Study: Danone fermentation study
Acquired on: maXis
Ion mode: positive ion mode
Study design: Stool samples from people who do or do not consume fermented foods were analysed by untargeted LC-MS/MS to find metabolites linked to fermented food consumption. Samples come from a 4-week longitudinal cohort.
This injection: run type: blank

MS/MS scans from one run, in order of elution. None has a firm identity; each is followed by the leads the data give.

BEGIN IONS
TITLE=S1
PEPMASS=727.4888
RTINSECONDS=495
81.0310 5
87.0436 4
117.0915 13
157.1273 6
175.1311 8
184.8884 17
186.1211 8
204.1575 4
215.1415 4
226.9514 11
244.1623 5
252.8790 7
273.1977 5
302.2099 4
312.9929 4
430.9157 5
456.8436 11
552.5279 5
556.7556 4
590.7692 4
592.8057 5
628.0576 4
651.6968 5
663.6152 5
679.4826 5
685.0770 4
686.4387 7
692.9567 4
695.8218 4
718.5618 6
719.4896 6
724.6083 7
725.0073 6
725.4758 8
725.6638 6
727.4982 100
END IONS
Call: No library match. No formula scored well. Mass differences fit CH4S to 679.4826. Small ions: 117.0915 C6H13O2+, 87.0436 C4H7O2+.

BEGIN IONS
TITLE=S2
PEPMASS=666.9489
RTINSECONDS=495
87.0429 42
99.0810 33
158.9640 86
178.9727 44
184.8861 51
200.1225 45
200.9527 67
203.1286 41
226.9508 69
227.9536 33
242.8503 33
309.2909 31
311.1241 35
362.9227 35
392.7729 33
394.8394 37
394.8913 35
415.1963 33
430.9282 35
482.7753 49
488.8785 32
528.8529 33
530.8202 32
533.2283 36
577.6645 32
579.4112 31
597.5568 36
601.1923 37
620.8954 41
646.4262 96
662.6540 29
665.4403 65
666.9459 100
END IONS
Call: Reads as inorganic or metal-containing ion.

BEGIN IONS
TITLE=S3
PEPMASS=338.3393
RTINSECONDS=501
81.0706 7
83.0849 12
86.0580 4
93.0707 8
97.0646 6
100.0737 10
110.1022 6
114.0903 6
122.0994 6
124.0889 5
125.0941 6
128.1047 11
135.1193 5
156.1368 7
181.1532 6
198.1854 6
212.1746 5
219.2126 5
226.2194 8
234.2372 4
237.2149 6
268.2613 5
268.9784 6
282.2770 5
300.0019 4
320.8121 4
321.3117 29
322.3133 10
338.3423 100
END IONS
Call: The ion is C22H44NO+. This scan alone may not settle the call.

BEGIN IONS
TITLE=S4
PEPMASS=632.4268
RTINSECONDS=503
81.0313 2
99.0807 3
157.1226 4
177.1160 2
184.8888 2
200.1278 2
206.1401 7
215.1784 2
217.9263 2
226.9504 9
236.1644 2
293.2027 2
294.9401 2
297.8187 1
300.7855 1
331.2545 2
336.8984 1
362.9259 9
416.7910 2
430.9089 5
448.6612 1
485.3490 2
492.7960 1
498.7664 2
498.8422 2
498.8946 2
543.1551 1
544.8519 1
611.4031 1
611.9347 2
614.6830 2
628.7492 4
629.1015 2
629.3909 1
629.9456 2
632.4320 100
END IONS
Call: Ion formula probably C33H63NO8P+. This scan alone may not settle the call.

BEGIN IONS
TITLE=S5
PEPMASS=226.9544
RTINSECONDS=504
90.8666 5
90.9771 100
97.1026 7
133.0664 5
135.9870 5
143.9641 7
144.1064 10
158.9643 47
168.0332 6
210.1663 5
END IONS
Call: Probably not a sample metabolite as such: salt cluster ion, C3HO4F3Na3+.

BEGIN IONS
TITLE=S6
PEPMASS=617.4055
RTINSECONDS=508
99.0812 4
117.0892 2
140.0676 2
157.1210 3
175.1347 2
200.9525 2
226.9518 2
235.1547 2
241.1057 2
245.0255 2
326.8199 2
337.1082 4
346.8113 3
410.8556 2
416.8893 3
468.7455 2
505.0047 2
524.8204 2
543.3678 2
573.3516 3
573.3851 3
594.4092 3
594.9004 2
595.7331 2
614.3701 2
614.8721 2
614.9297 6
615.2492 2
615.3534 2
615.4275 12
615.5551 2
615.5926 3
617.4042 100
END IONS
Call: Ion formula probably C36H57O8+. This scan alone may not settle the call.

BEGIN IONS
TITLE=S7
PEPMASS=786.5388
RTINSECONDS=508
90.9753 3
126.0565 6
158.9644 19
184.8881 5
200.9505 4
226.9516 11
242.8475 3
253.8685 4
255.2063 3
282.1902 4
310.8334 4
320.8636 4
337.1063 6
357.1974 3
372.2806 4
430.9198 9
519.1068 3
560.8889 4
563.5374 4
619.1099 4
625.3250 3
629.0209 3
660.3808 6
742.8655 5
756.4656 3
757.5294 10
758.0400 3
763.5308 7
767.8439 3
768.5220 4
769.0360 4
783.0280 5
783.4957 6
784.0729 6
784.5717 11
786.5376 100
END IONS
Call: Ion formula probably C46H77NO7P+. This scan alone may not settle the call.

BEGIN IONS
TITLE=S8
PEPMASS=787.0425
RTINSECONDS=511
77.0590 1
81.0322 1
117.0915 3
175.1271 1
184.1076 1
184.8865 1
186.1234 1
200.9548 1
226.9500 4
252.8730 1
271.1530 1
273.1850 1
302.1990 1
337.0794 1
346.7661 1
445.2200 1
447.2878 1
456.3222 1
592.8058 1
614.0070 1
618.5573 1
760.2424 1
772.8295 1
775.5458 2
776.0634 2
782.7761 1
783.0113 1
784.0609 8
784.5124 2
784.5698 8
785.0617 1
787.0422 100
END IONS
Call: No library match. No formula scored well. Small ions: 117.0915 C6H13O2+, 77.0590 C3H9O2+.

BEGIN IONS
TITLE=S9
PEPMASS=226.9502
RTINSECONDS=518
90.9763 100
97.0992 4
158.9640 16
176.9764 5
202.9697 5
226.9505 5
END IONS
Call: Probably not a sample metabolite as such: salt cluster ion, C3HO4F3Na3+. This scan alone may not settle the call.

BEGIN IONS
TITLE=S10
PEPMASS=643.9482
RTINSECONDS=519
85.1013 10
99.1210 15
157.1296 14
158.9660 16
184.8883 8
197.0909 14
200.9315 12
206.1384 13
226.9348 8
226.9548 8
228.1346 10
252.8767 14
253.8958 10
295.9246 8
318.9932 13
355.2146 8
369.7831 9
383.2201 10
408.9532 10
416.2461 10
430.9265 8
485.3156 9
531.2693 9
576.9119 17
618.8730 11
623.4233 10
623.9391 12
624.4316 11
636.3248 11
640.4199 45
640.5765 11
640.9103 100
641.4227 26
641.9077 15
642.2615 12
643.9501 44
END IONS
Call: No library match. No formula scored well. Mass differences fit HF to 623.9391. Small ions: 85.1013 C6H13+.

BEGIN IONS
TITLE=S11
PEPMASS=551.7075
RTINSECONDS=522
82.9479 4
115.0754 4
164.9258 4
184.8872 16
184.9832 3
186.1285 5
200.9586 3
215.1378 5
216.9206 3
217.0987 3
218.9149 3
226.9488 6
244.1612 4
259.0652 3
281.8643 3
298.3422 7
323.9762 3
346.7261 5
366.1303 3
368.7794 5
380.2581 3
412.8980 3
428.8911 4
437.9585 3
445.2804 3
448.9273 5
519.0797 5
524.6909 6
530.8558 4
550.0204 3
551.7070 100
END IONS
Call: Reads as inorganic or metal-containing ion.

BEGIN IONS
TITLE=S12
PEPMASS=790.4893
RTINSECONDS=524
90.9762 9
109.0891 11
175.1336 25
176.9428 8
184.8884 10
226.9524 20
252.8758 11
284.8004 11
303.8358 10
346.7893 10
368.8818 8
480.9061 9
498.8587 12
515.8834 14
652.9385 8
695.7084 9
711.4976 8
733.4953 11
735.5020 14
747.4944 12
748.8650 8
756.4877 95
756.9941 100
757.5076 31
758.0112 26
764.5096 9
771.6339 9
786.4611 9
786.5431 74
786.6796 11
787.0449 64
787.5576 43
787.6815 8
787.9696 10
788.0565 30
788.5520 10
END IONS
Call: Ion formula probably C40H72NO14+. This scan alone may not settle the call. Much of the strong signal is not assigned to this ion.

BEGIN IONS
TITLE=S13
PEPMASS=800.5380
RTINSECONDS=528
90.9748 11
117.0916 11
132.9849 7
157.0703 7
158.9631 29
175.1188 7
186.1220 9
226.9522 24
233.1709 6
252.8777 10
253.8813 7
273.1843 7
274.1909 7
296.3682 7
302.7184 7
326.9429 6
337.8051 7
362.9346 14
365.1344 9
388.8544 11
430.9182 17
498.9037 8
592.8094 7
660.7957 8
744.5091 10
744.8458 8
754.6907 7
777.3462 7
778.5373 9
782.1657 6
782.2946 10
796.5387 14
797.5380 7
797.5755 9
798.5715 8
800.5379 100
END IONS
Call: Ion formula probably C43H79NO10P+. This scan alone may not settle the call.

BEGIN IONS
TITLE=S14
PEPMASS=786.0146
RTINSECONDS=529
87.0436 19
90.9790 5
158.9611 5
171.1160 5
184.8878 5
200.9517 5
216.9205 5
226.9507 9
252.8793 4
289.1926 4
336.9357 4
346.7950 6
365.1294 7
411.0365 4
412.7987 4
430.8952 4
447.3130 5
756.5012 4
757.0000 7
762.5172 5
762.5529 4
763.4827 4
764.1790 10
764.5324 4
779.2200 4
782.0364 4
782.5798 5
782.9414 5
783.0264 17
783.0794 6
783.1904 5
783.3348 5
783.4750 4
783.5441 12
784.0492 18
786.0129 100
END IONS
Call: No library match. No formula scored well. Small ions: 171.1160 C13H15+, 87.0436 C4H7O2+.

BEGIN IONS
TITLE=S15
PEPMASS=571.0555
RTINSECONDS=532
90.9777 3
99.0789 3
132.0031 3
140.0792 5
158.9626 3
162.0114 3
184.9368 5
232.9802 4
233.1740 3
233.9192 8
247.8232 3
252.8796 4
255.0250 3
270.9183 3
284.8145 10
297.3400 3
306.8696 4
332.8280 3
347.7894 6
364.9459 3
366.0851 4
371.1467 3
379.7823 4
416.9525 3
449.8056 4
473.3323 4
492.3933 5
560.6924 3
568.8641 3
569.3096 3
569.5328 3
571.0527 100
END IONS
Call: Reads as inorganic or metal-containing ion.
